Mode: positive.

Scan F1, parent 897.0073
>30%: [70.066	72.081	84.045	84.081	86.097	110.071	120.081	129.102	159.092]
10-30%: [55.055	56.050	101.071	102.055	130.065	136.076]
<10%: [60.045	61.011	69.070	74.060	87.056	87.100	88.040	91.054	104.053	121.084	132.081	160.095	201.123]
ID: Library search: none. Formula: undetermined. By mass alone: 159.092 C10H11N2+, 136.076 C8H10NO+, 132.081 C9H10N+, 130.065 C9H8N+, 120.081 C8H10N+, 110.071 C5H8N3+, 102.055 C4H8NO2+, 101.071 C4H9N2O+, 88.040 C3H6NO2+, 87.056 C3H7N2O+, 86.097 C5H12N+, 84.081 C5H10N+, 84.045 C4H6NO+, 74.060 C3H8NO+, 72.081 C4H10N+, 70.066 C4H8N+, 69.070 C5H9+, 60.045 C2H6NO+, 56.050 C3H6N+, 55.055 C4H7+. RT 4.5 min.

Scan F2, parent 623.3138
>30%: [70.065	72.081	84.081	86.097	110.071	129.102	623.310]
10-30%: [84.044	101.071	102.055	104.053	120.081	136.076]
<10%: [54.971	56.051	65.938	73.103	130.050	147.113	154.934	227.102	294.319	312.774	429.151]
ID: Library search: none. Formula: undetermined. By mass alone: 147.113 C6H15N2O2+, 136.076 C8H10NO+, 130.050 C5H8NO3+, 120.081 C8H10N+, 110.071 C5H8N3+, 102.055 C4H8NO2+, 101.071 C4H9N2O+, 86.097 C5H12N+, 84.081 C5H10N+, 84.044 C4H6NO+, 72.081 C4H10N+, 70.065 C4H8N+. RT 2.0 min.

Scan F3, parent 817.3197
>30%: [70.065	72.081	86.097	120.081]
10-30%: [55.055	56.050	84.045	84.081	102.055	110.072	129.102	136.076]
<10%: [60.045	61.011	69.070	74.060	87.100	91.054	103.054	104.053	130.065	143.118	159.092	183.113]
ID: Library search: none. Formula: undetermined. By mass alone: 159.092 C10H11N2+, 136.076 C8H10NO+, 120.081 C8H10N+, 102.055 C4H8NO2+, 86.097 C5H12N+, 84.081 C5H10N+, 84.045 C4H6NO+, 74.060 C3H8NO+, 72.081 C4H10N+, 70.065 C4H8N+, 56.050 C3H6N+, 55.055 C4H7+. RT 5.7 min.

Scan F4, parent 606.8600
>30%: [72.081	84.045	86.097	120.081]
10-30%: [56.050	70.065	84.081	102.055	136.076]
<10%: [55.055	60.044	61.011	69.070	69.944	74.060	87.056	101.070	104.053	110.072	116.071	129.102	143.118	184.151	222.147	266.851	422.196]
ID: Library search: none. Formula: undetermined. By mass alone: 143.118 C7H15N2O+, 136.076 C8H10NO+, 120.081 C8H10N+, 110.072 C5H8N3+, 102.055 C4H8NO2+, 87.056 C3H7N2O+, 86.097 C5H12N+, 84.081 C5H10N+, 84.045 C4H6NO+, 74.060 C3H8NO+, 72.081 C4H10N+, 70.065 C4H8N+, 56.050 C3H6N+, 55.055 C4H7+. RT 5.2 min.

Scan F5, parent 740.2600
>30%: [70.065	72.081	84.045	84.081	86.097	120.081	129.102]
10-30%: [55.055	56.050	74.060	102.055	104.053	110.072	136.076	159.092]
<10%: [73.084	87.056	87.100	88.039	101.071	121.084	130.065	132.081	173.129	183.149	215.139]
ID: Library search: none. Ranked ion formulas (unconfirmed): C43H38N3O9+ (score 0.11, explains 94%). By mass alone: 159.092 C10H11N2+, 136.076 C8H10NO+, 132.081 C9H10N+, 130.065 C9H8N+, 120.081 C8H10N+, 110.072 C5H8N3+, 102.055 C4H8NO2+, 101.071 C4H9N2O+, 88.039 C3H6NO2+, 87.056 C3H7N2O+, 86.097 C5H12N+, 84.081 C5H10N+, 84.045 C4H6NO+, 74.060 C3H8NO+, 72.081 C4H10N+, 70.065 C4H8N+, 56.050 C3H6N+, 55.055 C4H7+. RT 4.0 min.

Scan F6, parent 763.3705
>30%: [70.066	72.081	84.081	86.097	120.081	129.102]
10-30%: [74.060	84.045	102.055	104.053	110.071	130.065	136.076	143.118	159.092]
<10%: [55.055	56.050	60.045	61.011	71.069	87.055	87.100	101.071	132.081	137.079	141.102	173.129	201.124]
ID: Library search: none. Formula: undetermined. By mass alone: 173.129 C8H17N2O2+, 159.092 C10H11N2+, 143.118 C7H15N2O+, 136.076 C8H10NO+, 130.065 C9H8N+, 120.081 C8H10N+, 110.071 C5H8N3+, 102.055 C4H8NO2+, 101.071 C4H9N2O+, 87.055 C3H7N2O+, 86.097 C5H12N+, 84.081 C5H10N+, 84.045 C4H6NO+, 74.060 C3H8NO+, 72.081 C4H10N+, 70.066 C4H8N+, 56.050 C3H6N+. RT 3.9 min.

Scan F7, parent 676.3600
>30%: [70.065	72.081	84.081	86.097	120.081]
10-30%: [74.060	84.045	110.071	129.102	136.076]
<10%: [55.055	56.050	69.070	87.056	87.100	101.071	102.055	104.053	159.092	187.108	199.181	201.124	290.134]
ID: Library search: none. Formula: undetermined. By mass alone: 159.092 C10H11N2+, 136.076 C8H10NO+, 120.081 C8H10N+, 110.071 C5H8N3+, 102.055 C4H8NO2+, 86.097 C5H12N+, 84.081 C5H10N+, 84.045 C4H6NO+, 74.060 C3H8NO+, 72.081 C4H10N+, 70.065 C4H8N+, 56.050 C3H6N+, 55.055 C4H7+. RT 4.4 min.

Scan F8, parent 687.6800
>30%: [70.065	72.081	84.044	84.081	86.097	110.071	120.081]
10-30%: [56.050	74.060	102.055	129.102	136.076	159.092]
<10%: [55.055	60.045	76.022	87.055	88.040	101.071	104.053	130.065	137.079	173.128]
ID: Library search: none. Formula: undetermined. By mass alone: 159.092 C10H11N2+, 136.076 C8H10NO+, 120.081 C8H10N+, 110.071 C5H8N3+, 102.055 C4H8NO2+, 88.040 C3H6NO2+, 86.097 C5H12N+, 84.081 C5H10N+, 84.044 C4H6NO+, 74.060 C3H8NO+, 72.081 C4H10N+, 70.065 C4H8N+, 56.050 C3H6N+, 55.055 C4H7+. RT 4.7 min.

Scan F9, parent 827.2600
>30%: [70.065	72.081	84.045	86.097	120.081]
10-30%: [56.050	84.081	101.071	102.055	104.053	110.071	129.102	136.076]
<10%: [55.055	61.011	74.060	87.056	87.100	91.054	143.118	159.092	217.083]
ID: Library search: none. Formula: undetermined. By mass alone: 143.118 C7H15N2O+, 136.076 C8H10NO+, 120.081 C8H10N+, 110.071 C5H8N3+, 102.055 C4H8NO2+, 101.071 C4H9N2O+, 87.056 C3H7N2O+, 86.097 C5H12N+, 84.081 C5H10N+, 84.045 C4H6NO+, 74.060 C3H8NO+, 72.081 C4H10N+, 70.065 C4H8N+, 56.050 C3H6N+, 55.055 C4H7+. RT 5.0 min.

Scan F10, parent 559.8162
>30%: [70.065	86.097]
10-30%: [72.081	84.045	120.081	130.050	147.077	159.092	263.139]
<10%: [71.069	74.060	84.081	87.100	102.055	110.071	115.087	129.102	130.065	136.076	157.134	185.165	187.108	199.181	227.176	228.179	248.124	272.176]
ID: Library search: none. Formula: undetermined. By mass alone: 159.092 C10H11N2+, 157.134 C8H17N2O+, 147.077 C5H11N2O3+, 136.076 C8H10NO+, 130.065 C9H8N+, 130.050 C5H8NO3+, 120.081 C8H10N+, 110.071 C5H8N3+, 102.055 C4H8NO2+, 86.097 C5H12N+, 84.081 C5H10N+, 84.045 C4H6NO+, 74.060 C3H8NO+, 72.081 C4H10N+, 70.065 C4H8N+. RT 3.8 min.

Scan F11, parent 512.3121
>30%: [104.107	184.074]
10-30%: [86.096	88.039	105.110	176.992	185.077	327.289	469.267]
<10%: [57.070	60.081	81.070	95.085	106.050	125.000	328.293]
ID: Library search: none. Formula: undetermined. By mass alone: 104.107 C5H14NO+, 88.039 C3H6NO2+, 86.096 C5H12N+, 57.070 C4H9+. RT 6.7 min.

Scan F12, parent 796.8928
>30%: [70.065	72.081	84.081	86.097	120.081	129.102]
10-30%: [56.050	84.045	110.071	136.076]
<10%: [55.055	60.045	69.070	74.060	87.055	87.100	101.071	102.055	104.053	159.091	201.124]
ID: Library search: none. Formula: undetermined. By mass alone: 136.076 C8H10NO+, 120.081 C8H10N+, 110.071 C5H8N3+, 102.055 C4H8NO2+, 101.071 C4H9N2O+, 86.097 C5H12N+, 84.081 C5H10N+, 84.045 C4H6NO+, 74.060 C3H8NO+, 72.081 C4H10N+, 70.065 C4H8N+, 60.045 C2H6NO+, 56.050 C3H6N+. RT 4.3 min.

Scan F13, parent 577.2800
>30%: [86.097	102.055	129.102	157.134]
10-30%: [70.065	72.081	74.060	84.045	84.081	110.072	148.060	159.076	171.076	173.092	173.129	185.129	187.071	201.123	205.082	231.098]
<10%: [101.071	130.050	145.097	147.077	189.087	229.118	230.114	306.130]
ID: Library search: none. Formula: undetermined. By mass alone: 173.129 C8H17N2O2+, 173.092 C7H13N2O3+, 171.076 C7H11N2O3+, 159.076 C6H11N2O3+, 157.134 C8H17N2O+, 147.077 C5H11N2O3+, 145.097 C6H13N2O2+, 130.050 C5H8NO3+, 110.072 C5H8N3+, 102.055 C4H8NO2+, 101.071 C4H9N2O+, 86.097 C5H12N+, 84.081 C5H10N+, 84.045 C4H6NO+, 74.060 C3H8NO+, 72.081 C4H10N+, 70.065 C4H8N+. RT 0.6 min.

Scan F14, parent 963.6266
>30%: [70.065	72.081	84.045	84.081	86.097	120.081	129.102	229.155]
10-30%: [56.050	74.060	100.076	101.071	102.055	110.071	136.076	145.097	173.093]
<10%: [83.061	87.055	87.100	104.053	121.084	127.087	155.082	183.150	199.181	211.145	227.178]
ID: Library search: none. Formula: undetermined. By mass alone: 173.093 C7H13N2O3+, 155.082 C7H11N2O2+, 145.097 C6H13N2O2+, 136.076 C8H10NO+, 127.087 C6H11N2O+, 120.081 C8H10N+, 110.071 C5H8N3+, 102.055 C4H8NO2+, 101.071 C4H9N2O+, 100.076 C5H10NO+, 87.055 C3H7N2O+, 86.097 C5H12N+, 84.081 C5H10N+, 84.045 C4H6NO+, 83.061 C4H7N2+, 74.060 C3H8NO+, 72.081 C4H10N+, 70.065 C4H8N+, 56.050 C3H6N+. RT 4.0 min.

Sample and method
Species: Mus musculus
MS platform: Q Exactive
Sample: material: duodenum; extract: methanol-water (1:1); method: reverse phase C18, positive ESI, Q Exactive
Title: ABX 3D Mouse Plates 1-16
